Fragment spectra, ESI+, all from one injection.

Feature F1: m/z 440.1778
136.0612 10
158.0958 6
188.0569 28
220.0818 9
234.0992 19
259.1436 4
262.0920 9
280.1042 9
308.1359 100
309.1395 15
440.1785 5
Neutral losses: C5H8O4 to 308.1359. Fragments with one fitting formula: 158.0958 C11H12N+. Eluted at 249 s.

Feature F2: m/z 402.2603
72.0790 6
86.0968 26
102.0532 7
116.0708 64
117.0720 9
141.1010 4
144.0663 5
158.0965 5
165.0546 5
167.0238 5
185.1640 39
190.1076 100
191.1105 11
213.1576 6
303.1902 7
Ion formula probably C19H36N3O6+. Confidence 0.55. Eluted at 252 s.
Assigned peaks: m/z 303.1902 C14H27N2O5+ loss of C5H9NO; m/z 190.1076 C8H16NO4+; m/z 185.1640 C10H21N2O+; m/z 165.0546 C9H9O3+; m/z 158.0965 C11H12N+; m/z 144.0663 C6H10NO3+; m/z 116.0708 C5H10NO2+; m/z 86.0968 C5H12N+

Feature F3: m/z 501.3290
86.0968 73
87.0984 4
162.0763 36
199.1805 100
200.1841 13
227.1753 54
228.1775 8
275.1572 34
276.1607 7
Fragments with one fitting formula: 162.0763 C6H12NO4+, 86.0968 C5H12N+. Often a marker: 86.0968 (leucine or isoleucine immonium); isomers are possible. Eluted at 254 s.

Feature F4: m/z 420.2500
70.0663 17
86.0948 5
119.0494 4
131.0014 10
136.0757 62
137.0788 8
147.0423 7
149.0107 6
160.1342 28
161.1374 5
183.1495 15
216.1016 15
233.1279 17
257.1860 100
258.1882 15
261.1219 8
Ion formula probably C22H34N3O5+. Confidence 0.55. Eluted at 256 s.
Assigned peaks: m/z 257.1860 C13H25N2O3+; m/z 233.1279 C13H17N2O2+; m/z 216.1016 C13H14NO2+; m/z 183.1495 C10H19N2O+; m/z 136.0757 C8H10NO+; m/z 119.0494 C8H7O+

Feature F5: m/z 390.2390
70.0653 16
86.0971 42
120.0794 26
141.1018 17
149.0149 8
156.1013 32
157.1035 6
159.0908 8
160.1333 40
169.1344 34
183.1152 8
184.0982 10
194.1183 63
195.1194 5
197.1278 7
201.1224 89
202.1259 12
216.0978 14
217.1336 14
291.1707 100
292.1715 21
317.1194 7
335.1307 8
Ion formula probably C21H32N3O4+. Confidence 0.55. Eluted at 263 s.
Assigned peaks: m/z 291.1707 C16H23N2O3+ loss of C5H9NO; m/z 217.1336 C13H17N2O+; m/z 216.0978 C8H14N3O4+; m/z 201.1224 C9H17N2O3+; m/z 197.1278 C10H17N2O2+; m/z 194.1183 C11H16NO2+; m/z 169.1344 C9H17N2O+; m/z 160.1333 C8H18NO2+; m/z 159.0908 C10H11N2+; m/z 156.1013 C8H14NO2+; m/z 141.1018 C7H13N2O+; m/z 86.0971 C5H12N+; m/z 70.0653 C4H8N+

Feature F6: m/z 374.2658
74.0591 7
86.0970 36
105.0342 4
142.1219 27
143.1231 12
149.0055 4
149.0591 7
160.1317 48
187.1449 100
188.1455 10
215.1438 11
Ion C18H36N3O5+, likely [M+H]+ of C18H35N3O5; structure open. Likely class: Polypeptides. Confidence 0.71. Eluted at 265 s.
Assigned peaks: m/z 215.1438 C15H19O+; m/z 187.1449 C9H19N2O2+; m/z 149.0591 C9H9O2+; m/z 142.1219 C8H16NO+; m/z 105.0342 C7H5O+; m/z 86.0970 C5H12N+; m/z 74.0591 C3H8NO+

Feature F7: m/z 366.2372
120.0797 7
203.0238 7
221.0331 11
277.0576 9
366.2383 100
Ion formula C17H33N3NaO4+; adduct and structure open. This ion alone may not settle the call. Eluted at 265 s.

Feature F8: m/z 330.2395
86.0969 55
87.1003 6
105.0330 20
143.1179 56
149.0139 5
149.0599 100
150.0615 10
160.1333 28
Fragments with one fitting formula: 160.1333 C8H18NO2+, 143.1179 C7H15N2O+, 86.0969 C5H12N+. Often a marker: 86.0969 (leucine or isoleucine immonium); isomers are possible. Ranked ion formulas (unconfirmed): C16H32N3O4+, score 0.14. Eluted at 267 s.

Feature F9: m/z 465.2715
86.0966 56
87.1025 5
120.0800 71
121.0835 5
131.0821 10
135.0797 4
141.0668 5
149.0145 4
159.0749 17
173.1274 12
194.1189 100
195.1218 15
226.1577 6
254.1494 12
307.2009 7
Fragments with one fitting formula: 131.0821 C5H11N2O2+, 86.0966 C5H12N+. Often a marker: 86.0966 (leucine or isoleucine immonium); isomers are possible. Eluted at 270 s.

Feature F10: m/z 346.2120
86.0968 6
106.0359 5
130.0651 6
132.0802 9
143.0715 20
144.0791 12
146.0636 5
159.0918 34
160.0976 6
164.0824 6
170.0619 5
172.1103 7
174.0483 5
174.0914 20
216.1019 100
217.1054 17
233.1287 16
Tentatively CCOC(=O)C(Cc1c[nH]c2ccccc12)NC(=O)C(N)CC(C)C or a related isomer (C19H27N3O3, [M+H]+). Likely class: Carboxylic acids and derivatives. Confidence 0.64. Eluted at 274 s.
Assigned peaks: m/z 233.1287 C13H17N2O2+; m/z 216.1019 C13H14NO2+; m/z 174.0914 C11H12NO+; m/z 164.0824 C8H10N3O+; m/z 159.0918 C10H11N2+; m/z 132.0802 C9H10N+; m/z 130.0651 C9H8N+; m/z 86.0968 C5H12N+
Candidates for C19H27N3O3 [M+H]+, with the chance of each: CCOC(=O)C(Cc1c[nH]c2ccccc12)NC(=O)C(N)CC(C)C 0.64; CCOC(=O)C(Cc1c[nH]c2ccccc12)NC(=O)C(N)C(C)CC (in silico) 0.04; something else 0.32

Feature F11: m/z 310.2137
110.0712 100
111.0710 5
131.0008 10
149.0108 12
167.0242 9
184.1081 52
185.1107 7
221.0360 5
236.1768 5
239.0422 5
Tentatively ethyl (2S)-3-(1H-imidazol-5-yl)-2-(octanoylamino)propanoate, CCCCCCCC(=O)NC(Cc1cnc[nH]1)C(=O)OCC or a related isomer (C16H27N3O3, [M+H]+). Likely class: Carboxylic acids and derivatives. Confidence 0.51. Eluted at 279 s.
Assigned peaks: m/z 184.1081 C8H14N3O2+; m/z 110.0712 C5H8N3+
Candidates for C16H27N3O3 [M+H]+, with the chance of each: ethyl (2S)-3-(1H-imidazol-5-yl)-2-(octanoylamino)propanoate, CCCCCCCC(=O)NC(Cc1cnc[nH]1)C(=O)OCC 0.34; His-C10:0, CCCCCCCCCC(=O)NC(Cc1ncc[nH]1)C(=O)O 0.10; C10:0 N-Acyl Histidine, CCCCCCCCCC(=O)NC(Cc1cnc[nH]1)C(=O)O 0.05; something else 0.51

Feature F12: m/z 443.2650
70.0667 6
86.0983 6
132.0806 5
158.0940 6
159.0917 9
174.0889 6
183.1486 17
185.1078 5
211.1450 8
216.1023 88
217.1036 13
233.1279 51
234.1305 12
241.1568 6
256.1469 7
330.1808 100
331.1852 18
Fragments with one fitting formula: 159.0917 C10H11N2+, 132.0806 C9H10N+. Eluted at 284 s.

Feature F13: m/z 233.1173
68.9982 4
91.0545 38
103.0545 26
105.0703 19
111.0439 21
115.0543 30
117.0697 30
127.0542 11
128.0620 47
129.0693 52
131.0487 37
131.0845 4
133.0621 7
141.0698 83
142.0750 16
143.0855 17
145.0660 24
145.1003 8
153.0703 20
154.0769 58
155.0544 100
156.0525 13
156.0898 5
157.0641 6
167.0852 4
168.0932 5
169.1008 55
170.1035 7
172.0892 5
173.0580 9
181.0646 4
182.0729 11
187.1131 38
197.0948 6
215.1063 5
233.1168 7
Ion C14H17O3+, likely [M+H]+ of C14H16O3; structure open. Confidence 0.93. Eluted at 315 s.
Assigned peaks: m/z 233.1168 C14H17O3+ precursor; m/z 215.1063 C14H15O2+ loss of H2O; m/z 182.0729 C13H10O+•; m/z 181.0646 C13H9O+ loss of CH8O2; m/z 169.1008 C13H13+ loss of CH2O2 + H2O; m/z 167.0852 C13H11+ loss of CH6O3; m/z 157.0641 C11H9O+ loss of C3H8O2; m/z 154.0769 C12H10+•; m/z 153.0703 C12H9+ loss of C2H8O3; m/z 145.1003 C11H13+ loss of C3H4O3; m/z 143.0855 C11H11+ loss of C3H6O3; m/z 141.0698 C11H9+ loss of C3H8O3; m/z 131.0845 C10H11+; m/z 131.0487 C9H7O+; m/z 129.0693 C10H9+; m/z 128.0620 C10H8+•; m/z 127.0542 C10H7+; m/z 117.0697 C9H9+; m/z 115.0543 C9H7+; m/z 111.0439 C6H7O2+; m/z 105.0703 C8H9+; m/z 103.0545 C8H7+; m/z 91.0545 C7H7+

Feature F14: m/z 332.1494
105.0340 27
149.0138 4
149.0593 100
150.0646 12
[M+NH4]+ of C18H18O5; best candidate, uncertain: Diethylene glycol dibenzoate, O=C(OCCOCCOC(=O)c1ccccc1)c1ccccc1. Likely class: Benzene and substituted derivatives. Confidence 0.51. Eluted at 340 s.
Assigned peaks: m/z 149.0593 C9H9O2+; m/z 105.0340 C7H5O+
Candidates for C18H18O5 [M+NH4]+, with the chance of each: Diethylene glycol dibenzoate, O=C(OCCOCCOC(=O)c1ccccc1)c1ccccc1 0.51; something else 0.49

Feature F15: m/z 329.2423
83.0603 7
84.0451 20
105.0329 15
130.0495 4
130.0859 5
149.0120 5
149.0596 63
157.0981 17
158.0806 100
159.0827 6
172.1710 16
Ion formula probably C17H33N2O4+. Confidence 0.69. Eluted at 358 s.
Assigned peaks: m/z 158.0806 C7H12NO3+; m/z 157.0981 C7H13N2O2+; m/z 149.0596 C9H9O2+; m/z 130.0859 C6H12NO2+; m/z 130.0495 C5H8NO3+; m/z 105.0329 C7H5O+; m/z 84.0451 C4H6NO+; m/z 83.0603 C4H7N2+

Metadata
Source given for the study: food metagenome
Instrument: maXis
Extract: ethanol-water
Material: beverage
Method: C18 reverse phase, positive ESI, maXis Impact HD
Title: GFOP - Food - Plate1-26;28
